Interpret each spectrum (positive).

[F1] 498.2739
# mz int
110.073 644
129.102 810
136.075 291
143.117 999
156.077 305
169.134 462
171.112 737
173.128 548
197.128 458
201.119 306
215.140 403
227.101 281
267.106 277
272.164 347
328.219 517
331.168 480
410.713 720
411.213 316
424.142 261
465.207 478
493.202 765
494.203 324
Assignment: Small ions: 169.134 C9H17N2O+, 129.102 C6H13N2O+. No formula scored well. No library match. Observed at 232 s.

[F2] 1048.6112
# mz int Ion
147.075 97
159.093 87
337.247 224 C19H33N2O3+
462.268 999
463.270 439
464.268 129
480.279 747
481.278 129
482.254 117
498.288 765
499.288 156
500.280 115
516.300 673
517.300 224
520.261 105
533.322 227
538.276 326
539.278 88
554.247 87
1031.587 191 C52H91N2O14S2+ (NH3 lost)
1032.619 83
1045.540 80
Assignment: Tentative composition C52H94N3O14S2+. This ion alone may not settle the call. Observed at 280 s.

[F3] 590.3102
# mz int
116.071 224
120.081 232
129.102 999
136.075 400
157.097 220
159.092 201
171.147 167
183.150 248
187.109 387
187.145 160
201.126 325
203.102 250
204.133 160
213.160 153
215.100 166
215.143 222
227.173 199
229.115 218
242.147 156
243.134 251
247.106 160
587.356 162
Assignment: Small ions: 129.102 C6H13N2O+, 120.081 C8H10N+, 116.071 C5H10NO2+. Often a marker: 120.081 (phenylalanine immonium); isomers are possible. No formula scored well. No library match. Observed at 229 s.

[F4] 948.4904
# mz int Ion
208.062 66
229.144 101 C12H21O4+
337.253 118 C24H33O+
407.224 65
432.247 113
462.265 999
463.274 357
464.281 80
480.271 575
481.242 75
481.282 212 C29H39NO5+•
482.282 83
498.288 305 C22H44NO11+
499.298 76
500.290 67
516.296 100 C29H42NO7+
538.276 75
539.305 91
554.209 65 C22H36NO15+
691.343 72
945.486 90
948.479 283
Assignment: Tentative composition C47H75NNaO17+. Observed at 281 s.

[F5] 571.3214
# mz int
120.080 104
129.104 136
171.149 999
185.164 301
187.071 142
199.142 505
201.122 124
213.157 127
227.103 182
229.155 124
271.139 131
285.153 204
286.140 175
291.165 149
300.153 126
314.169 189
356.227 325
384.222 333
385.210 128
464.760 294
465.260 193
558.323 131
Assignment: Small ions: 120.080 C8H10N+. No formula scored well. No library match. Observed at 237 s.

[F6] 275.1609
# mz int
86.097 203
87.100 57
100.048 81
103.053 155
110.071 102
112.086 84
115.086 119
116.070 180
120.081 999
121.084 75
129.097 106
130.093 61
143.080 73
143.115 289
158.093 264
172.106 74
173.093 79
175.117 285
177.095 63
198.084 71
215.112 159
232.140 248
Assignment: Small ions: 116.070 C5H10NO2+, 115.086 C5H11N2O+, 86.097 C5H12N+. Often a marker: 86.097 (leucine or isoleucine immonium); isomers are possible. No formula scored well. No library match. Observed at 238 s.

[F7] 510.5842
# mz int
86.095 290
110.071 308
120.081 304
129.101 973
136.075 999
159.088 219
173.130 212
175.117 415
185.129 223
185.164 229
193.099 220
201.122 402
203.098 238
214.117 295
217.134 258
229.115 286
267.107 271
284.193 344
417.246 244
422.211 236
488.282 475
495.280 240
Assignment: Small ions: 120.081 C8H10N+, 86.095 C5H12N+. Often a marker: 120.081 (phenylalanine immonium), 86.095 (leucine or isoleucine immonium); isomers are possible. No formula scored well. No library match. Observed at 230 s.

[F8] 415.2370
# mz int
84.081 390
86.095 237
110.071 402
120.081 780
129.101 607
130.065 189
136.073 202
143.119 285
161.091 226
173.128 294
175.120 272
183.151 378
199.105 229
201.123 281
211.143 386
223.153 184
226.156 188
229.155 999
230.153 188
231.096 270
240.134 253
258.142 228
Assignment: Small ions: 161.091 C6H13N2O3+, 130.065 C9H8N+, 120.081 C8H10N+, 84.081 C5H10N+. Often a marker: 130.065 (indole methylene), 120.081 (phenylalanine immonium), 84.081 (lysine or pipecolate immonium); isomers are possible. No formula scored well. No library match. Observed at 240 s.

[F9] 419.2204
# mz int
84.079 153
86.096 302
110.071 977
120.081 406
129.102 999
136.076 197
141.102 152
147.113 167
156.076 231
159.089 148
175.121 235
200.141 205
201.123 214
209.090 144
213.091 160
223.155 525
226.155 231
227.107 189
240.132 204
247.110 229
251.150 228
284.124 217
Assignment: Small ions: 141.102 C7H13N2O+, 136.076 C8H10NO+, 120.081 C8H10N+, 86.096 C5H12N+. Often a marker: 136.076 (tyrosine immonium), 120.081 (phenylalanine immonium), 86.096 (leucine or isoleucine immonium); isomers are possible. No formula scored well. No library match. Observed at 229 s.

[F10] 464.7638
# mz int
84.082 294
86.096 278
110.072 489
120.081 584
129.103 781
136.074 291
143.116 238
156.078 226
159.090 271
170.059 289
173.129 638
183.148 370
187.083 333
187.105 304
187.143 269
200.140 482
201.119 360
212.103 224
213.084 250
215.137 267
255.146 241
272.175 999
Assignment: Small ions: 159.090 C10H11N2+, 129.103 C6H13N2O+, 120.081 C8H10N+, 86.096 C5H12N+. Often a marker: 159.090 (tryptophan immonium), 120.081 (phenylalanine immonium), 86.096 (leucine or isoleucine immonium); isomers are possible. No formula scored well. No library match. Observed at 239 s.

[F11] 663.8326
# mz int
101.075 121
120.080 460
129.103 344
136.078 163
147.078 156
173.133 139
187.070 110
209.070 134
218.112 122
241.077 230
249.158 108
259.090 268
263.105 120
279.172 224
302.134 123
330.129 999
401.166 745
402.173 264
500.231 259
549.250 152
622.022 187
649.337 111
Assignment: Small ions: 173.133 C13H17+, 129.103 C6H13N2O+. No formula scored well. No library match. Observed at 284 s.

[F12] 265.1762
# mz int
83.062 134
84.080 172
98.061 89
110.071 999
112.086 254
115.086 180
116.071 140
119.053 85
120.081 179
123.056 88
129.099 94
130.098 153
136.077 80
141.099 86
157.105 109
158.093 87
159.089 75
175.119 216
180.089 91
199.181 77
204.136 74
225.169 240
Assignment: Small ions: 116.071 C5H10NO2+, 115.086 C5H11N2O+, 112.086 C5H10N3+, 84.080 C5H10N+. Often a marker: 84.080 (lysine or pipecolate immonium); isomers are possible. No formula scored well. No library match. Observed at 233 s.

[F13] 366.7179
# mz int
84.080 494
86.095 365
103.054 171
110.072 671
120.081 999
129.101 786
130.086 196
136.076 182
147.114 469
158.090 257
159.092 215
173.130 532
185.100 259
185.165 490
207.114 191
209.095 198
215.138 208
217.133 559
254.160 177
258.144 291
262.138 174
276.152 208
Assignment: Small ions: 136.076 C8H10NO+, 130.086 C6H12NO2+, 120.081 C8H10N+, 103.054 C8H7+, 86.095 C5H12N+, 84.080 C5H10N+. Often a marker: 136.076 (tyrosine immonium), 120.081 (phenylalanine immonium), 86.095 (leucine or isoleucine immonium); isomers are possible. No formula scored well. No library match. Observed at 239 s.

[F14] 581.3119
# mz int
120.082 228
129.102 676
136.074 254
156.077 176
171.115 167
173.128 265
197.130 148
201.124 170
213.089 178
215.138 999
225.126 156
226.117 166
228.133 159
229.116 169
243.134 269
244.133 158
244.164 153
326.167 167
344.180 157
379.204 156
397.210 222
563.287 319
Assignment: Small ions: 129.102 C6H13N2O+. No formula scored well. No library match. Observed at 229 s.

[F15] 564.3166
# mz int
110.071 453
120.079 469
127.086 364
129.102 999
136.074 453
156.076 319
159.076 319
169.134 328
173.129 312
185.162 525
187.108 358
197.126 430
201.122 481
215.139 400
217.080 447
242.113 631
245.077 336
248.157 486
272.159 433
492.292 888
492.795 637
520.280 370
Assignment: Small ions: 169.134 C9H17N2O+, 159.076 C6H11N2O3+, 156.076 C6H10N3O2+. No formula scored well. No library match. Observed at 234 s.

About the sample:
Source: Mus musculus
Mass spectrometer: maXis
Sample metadata: background: antibiotic treated (ampicillin, vancomycin, neomycin, metronidazole); treatment: gavage of Glycocholic acid; material: duodenum; health: healthy; method: C18 reverse phase, ESI positive, maXis Impact HD; extract: methanol-water (7:3)
Dataset: Antibiotic Mice All Tissue
Tags: Antibiotics, Bile Acids, Mice tissue
